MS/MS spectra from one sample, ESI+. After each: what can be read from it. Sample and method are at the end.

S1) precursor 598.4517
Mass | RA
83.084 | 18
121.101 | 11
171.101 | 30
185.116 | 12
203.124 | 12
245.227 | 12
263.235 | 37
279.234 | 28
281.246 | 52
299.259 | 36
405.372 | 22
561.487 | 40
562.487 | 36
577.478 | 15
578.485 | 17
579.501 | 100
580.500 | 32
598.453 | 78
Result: Low-mass fragments fit 171.101 C9H15O3+, 121.101 C9H13+. Observed at 6.0 min.

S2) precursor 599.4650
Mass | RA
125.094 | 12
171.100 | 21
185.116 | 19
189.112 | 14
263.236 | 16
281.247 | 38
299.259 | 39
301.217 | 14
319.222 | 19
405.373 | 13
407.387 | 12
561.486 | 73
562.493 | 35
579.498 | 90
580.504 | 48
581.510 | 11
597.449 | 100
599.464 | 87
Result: Tentative composition C36H64NaO5+. This ion alone may not settle the call. Observed at 6.0 min.

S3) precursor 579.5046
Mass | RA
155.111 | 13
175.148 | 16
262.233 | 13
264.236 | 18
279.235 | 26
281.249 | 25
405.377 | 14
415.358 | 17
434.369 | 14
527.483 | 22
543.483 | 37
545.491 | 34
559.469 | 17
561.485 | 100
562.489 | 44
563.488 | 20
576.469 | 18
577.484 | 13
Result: Neutral losses: 2 H2O to 543.483. Observed at 6.4 min.

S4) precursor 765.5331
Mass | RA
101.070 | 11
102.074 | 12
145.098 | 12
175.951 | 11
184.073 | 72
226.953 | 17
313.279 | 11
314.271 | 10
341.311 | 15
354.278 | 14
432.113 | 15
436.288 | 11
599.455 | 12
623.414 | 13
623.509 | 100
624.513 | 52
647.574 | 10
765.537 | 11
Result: Neutral losses: C2H8NO4P to 624.513. Low-mass fragments fit 101.070 C4H9N2O+. Observed at 7.3 min.

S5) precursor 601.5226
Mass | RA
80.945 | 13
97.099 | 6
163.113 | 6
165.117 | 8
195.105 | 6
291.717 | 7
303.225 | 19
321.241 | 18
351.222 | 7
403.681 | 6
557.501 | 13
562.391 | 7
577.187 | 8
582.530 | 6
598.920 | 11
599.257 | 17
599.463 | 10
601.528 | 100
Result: No confident match or formula. Observed at 6.5 min.

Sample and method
Organism or sample type: Homo sapiens
Acquired on: maXis
Data set: DrugMetabolism
Tags: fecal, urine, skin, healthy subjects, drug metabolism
